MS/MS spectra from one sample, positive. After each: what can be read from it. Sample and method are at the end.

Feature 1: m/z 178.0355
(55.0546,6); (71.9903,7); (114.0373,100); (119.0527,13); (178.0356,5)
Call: [M+H]+ of C6H11NOS2; best candidate, uncertain: sulforaphane, C[S+]([O-])CCCCN=C=S. Class: Sulfoxides. (p = 0.53). Observed at 7.6 min.
Possible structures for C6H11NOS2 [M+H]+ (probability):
  53% sulforaphane, C[S+]([O-])CCCCN=C=S
  47% other
Peak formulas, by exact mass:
  55.0546: C4H7+
  71.9903: C2H2NS+
  114.0373: C5H8NS+ (CH4OS lost)
  119.0527: C5H11OS+ (CHNS lost)
  178.0356: precursor

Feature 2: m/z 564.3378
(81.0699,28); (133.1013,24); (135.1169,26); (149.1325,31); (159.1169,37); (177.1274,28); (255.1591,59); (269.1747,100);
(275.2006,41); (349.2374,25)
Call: C27H50NO11+; most likely C27H46O11 as [M+NH4]+. No structure assigned. A better scan would help confirm this. (p = 0.92). Observed at 7.7 min.
Peak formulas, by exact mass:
  81.0699: C6H9+
  133.1013: C10H13+
  135.1169: C10H15+
  149.1325: C11H17+
  159.1169: C12H15+
  177.1274: C12H17O+
  255.1591: C14H23O4+
  269.1747: C15H25O4+
  275.2006: C18H27O2+

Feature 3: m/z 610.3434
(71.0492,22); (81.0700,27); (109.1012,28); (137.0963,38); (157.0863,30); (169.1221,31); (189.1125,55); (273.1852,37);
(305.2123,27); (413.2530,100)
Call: Tentative composition C28H52NO13+. (p = 0.61). Observed at 7.7 min.
Possible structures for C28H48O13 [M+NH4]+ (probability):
  19% CC1CCCC(OC2OC(CO)C(O)C(OC(CC3CCCCC3)C(=O)O)C2O)C1OC1OC(C)C(O)C(O)C1O
  6% CC1CCC(OC2OC(C)C(O)C(O)C2O)C(OC2OC(CO)C(O)C(OC(CC3CCCCC3)C(=O)O)C2O)C1
  75% other
Peak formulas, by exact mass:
  71.0492: C4H7O+
  81.0700: C6H9+
  109.1012: C8H13+
  137.0963: C9H13O+
  157.0863: C8H13O3+
  169.1221: C10H17O2+
  189.1125: C9H17O4+
  273.1852: C18H25O2+
  413.2530: C22H37O7+

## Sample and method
Sample origin: Arabidopsis thaliana
Mass spectrometer: Q Exactive
Run details: genotype: wild type (Columbia)
Study: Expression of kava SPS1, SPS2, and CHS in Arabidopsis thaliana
Tags: kava, Piper methysticum
